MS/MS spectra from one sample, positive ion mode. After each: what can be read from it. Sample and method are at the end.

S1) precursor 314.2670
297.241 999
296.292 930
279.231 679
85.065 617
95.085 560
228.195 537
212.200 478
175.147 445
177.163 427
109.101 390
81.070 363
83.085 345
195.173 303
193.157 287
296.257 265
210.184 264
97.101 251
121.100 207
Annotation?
Low-mass fragments fit 109.101 C8H13+, 97.101 C7H13+, 95.085 C7H11+, 85.065 C5H9O+, 83.085 C6H11+, 81.070 C6H9+. Formula: undetermined. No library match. Eluted at 10.1 min.

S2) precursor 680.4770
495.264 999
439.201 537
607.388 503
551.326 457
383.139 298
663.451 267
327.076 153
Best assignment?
Formula: undetermined. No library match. Eluted at 10.8 min.

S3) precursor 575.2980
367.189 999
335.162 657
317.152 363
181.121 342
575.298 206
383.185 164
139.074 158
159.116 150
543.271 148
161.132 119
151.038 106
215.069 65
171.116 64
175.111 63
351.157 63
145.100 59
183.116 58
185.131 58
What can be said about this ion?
Low-mass fragments fit 171.116 C13H15+, 161.132 C12H17+, 159.116 C12H15+, 145.100 C11H13+. Formula: undetermined. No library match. Eluted at 10.4 min.

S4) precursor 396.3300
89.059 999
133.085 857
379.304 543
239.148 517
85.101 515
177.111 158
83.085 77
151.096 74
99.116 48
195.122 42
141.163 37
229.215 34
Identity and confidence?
Low-mass fragments fit 151.096 C6H15O4+, 133.085 C6H13O3+, 89.059 C4H9O2+, 85.101 C6H13+, 83.085 C6H11+. Formula: undetermined. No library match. Eluted at 10.1 min.

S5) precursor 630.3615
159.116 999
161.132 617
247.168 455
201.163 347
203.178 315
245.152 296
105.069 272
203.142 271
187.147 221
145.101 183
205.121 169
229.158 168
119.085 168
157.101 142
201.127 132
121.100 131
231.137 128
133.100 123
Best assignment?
Low-mass fragments fit 161.132 C12H17+, 159.116 C12H15+, 157.101 C12H13+, 145.101 C11H13+, 133.100 C10H13+, 121.100 C9H13+, 119.085 C9H11+, 105.069 C8H9+. Formula: undetermined. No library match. Eluted at 10.5 min.

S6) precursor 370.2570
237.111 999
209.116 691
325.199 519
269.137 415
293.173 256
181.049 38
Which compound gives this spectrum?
Formula: undetermined. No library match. Eluted at 10.1 min.

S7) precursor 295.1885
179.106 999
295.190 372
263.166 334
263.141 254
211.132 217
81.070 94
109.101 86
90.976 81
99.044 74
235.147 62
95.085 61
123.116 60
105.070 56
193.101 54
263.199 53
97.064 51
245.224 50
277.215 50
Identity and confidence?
Low-mass fragments fit 123.116 C9H15+, 109.101 C8H13+, 105.070 C8H9+, 99.044 C5H7O2+, 95.085 C7H11+, 81.070 C6H9+. Formula: undetermined. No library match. Eluted at 10.7 min.

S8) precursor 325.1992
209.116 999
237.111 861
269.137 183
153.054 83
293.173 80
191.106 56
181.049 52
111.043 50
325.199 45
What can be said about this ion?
Low-mass fragments fit 153.054 C8H9O3+. Formula: undetermined. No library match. Eluted at 10.1 min.

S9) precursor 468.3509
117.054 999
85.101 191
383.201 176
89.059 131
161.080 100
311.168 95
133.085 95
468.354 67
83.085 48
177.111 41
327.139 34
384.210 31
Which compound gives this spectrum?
Low-mass fragments fit 161.080 C7H13O4+, 133.085 C6H13O3+, 117.054 C5H9O3+, 89.059 C4H9O2+, 85.101 C6H13+. Formula: undetermined. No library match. Eluted at 10.5 min.

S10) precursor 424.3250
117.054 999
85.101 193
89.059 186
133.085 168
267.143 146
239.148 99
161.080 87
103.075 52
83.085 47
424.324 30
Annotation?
Low-mass fragments fit 161.080 C7H13O4+, 133.085 C6H13O3+, 117.054 C5H9O3+, 103.075 C5H11O2+, 89.059 C4H9O2+, 85.101 C6H13+. Formula: undetermined. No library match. Eluted at 10.6 min.

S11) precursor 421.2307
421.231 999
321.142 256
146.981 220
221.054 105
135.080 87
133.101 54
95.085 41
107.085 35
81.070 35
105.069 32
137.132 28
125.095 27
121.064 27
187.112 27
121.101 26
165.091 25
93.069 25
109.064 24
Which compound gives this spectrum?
Low-mass fragments fit 165.091 C10H13O2+, 137.132 C10H17+, 135.080 C9H11O+, 133.101 C10H13+, 121.101 C9H13+, 121.064 C8H9O+, 109.064 C7H9O+, 107.085 C8H11+, 105.069 C8H9+, 95.085 C7H11+, 93.069 C7H9+, 81.070 C6H9+. Formula: undetermined. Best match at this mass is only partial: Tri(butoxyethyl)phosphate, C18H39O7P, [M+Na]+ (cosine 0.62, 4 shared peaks). Eluted at 10.4 min.

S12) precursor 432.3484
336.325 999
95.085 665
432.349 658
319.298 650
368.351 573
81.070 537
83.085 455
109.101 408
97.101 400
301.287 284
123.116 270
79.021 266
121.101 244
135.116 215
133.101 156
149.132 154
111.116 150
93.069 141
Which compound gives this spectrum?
Low-mass fragments fit 149.132 C11H17+, 135.116 C10H15+, 133.101 C10H13+, 123.116 C9H15+, 121.101 C9H13+, 111.116 C8H15+, 109.101 C8H13+, 97.101 C7H13+, 95.085 C7H11+, 93.069 C7H9+, 83.085 C6H11+, 81.070 C6H9+. Formula: undetermined. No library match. Eluted at 10.6 min.

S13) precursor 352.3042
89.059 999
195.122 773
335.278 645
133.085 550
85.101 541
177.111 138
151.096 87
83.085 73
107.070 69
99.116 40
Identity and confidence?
Low-mass fragments fit 151.096 C6H15O4+, 133.085 C6H13O3+, 107.070 C4H11O3+, 89.059 C4H9O2+, 85.101 C6H13+, 83.085 C6H11+. Formula: undetermined. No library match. Eluted at 10.1 min.

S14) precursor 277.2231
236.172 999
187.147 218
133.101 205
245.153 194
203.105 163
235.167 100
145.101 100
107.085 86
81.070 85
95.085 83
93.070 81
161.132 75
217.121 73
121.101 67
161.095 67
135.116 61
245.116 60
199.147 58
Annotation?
Low-mass fragments fit 95.085 C7H11+, 81.070 C6H9+. Formula: undetermined. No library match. Eluted at 10.3 min.

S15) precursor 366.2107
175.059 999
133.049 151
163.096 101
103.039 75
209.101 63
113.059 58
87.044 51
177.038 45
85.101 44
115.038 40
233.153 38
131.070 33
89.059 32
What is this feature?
Low-mass fragments fit 113.059 C6H9O2+, 103.039 C4H7O3+, 87.044 C4H7O2+. Formula: undetermined. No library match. Eluted at 10.1 min.

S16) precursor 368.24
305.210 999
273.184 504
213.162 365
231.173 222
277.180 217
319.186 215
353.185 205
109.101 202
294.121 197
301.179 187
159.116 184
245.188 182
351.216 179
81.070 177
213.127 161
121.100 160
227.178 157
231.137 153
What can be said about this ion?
Low-mass fragments fit 159.116 C12H15+, 121.100 C9H13+, 109.101 C8H13+, 81.070 C6H9+. Formula: undetermined. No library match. Eluted at 10.1 min.

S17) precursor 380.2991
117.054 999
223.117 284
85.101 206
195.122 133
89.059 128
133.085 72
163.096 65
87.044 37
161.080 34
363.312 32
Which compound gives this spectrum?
Low-mass fragments fit 133.085 C6H13O3+, 117.054 C5H9O3+, 89.059 C4H9O2+, 85.101 C6H13+. Formula: undetermined. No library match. Eluted at 10.6 min.

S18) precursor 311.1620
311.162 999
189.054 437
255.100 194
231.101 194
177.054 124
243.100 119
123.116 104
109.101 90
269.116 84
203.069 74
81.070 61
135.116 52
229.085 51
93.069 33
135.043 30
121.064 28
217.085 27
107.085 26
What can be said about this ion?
Low-mass fragments fit 135.116 C10H15+, 123.116 C9H15+, 121.064 C8H9O+, 109.101 C8H13+, 107.085 C8H11+, 93.069 C7H9+, 81.070 C6H9+. Formula: undetermined. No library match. Eluted at 10.8 min.

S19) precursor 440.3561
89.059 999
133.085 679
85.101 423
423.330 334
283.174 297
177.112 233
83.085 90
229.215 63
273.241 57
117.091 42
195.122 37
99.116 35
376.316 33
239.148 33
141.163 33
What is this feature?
Low-mass fragments fit 133.085 C6H13O3+, 89.059 C4H9O2+, 85.101 C6H13+, 83.085 C6H11+. Formula: undetermined. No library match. Eluted at 10.1 min.

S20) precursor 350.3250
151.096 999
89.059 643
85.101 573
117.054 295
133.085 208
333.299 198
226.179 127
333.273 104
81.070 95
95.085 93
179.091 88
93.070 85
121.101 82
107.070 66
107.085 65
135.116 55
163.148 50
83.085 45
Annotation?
Low-mass fragments fit 151.096 C6H15O4+, 135.116 C10H15+, 133.085 C6H13O3+, 121.101 C9H13+, 117.054 C5H9O3+, 107.085 C8H11+, 107.070 C4H11O3+, 95.085 C7H11+, 93.070 C7H9+, 89.059 C4H9O2+, 85.101 C6H13+, 81.070 C6H9+. Formula: undetermined. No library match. Eluted at 10.8 min.

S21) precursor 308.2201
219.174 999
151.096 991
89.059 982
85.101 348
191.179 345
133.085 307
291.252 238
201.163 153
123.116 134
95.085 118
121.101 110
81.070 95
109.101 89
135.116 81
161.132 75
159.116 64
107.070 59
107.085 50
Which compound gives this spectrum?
Low-mass fragments fit 161.132 C12H17+, 159.116 C12H15+, 135.116 C10H15+, 133.085 C6H13O3+, 123.116 C9H15+, 121.101 C9H13+, 109.101 C8H13+, 107.070 C4H11O3+, 95.085 C7H11+, 89.059 C4H9O2+, 85.101 C6H13+, 81.070 C6H9+. Formula: undetermined. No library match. Eluted at 10.2 min.

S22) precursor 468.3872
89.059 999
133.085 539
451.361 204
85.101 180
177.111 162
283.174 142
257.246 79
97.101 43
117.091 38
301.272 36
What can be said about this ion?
Low-mass fragments fit 133.085 C6H13O3+, 89.059 C4H9O2+, 85.101 C6H13+. Formula: undetermined. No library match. Eluted at 10.9 min.

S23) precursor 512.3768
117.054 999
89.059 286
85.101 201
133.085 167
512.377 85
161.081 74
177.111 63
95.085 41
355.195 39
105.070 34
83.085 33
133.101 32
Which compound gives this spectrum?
Low-mass fragments fit 133.085 C6H13O3+, 117.054 C5H9O3+, 89.059 C4H9O2+, 85.101 C6H13+. Formula: undetermined. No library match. Eluted at 10.5 min.

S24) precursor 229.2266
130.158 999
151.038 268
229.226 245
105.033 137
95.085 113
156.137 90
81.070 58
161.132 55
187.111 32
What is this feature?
Low-mass fragments fit 130.158 C8H20N+. Formula: undetermined. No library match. Eluted at 9.9 min.

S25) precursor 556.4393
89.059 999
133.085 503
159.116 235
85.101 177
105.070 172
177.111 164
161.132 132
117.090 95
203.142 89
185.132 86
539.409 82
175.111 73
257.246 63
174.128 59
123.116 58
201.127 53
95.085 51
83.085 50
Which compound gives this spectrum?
Low-mass fragments fit 174.128 C12H16N+, 161.132 C12H17+, 159.116 C12H15+, 133.085 C6H13O3+, 123.116 C9H15+, 117.090 C6H13O2+, 105.070 C8H9+, 95.085 C7H11+, 89.059 C4H9O2+, 85.101 C6H13+. Formula: undetermined. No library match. Eluted at 10.8 min.

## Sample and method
Source given for the study: environmental samples
Instrument: Q Exactive
Study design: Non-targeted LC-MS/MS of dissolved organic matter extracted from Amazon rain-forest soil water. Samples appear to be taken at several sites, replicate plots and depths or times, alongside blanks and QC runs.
Extract: solid phase extraction (PPL), methanol
Setting: Amazon rain-forest soil
Method: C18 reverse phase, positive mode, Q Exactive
Material: soil dissolved organic matter
Study: Soil DOM
Tags: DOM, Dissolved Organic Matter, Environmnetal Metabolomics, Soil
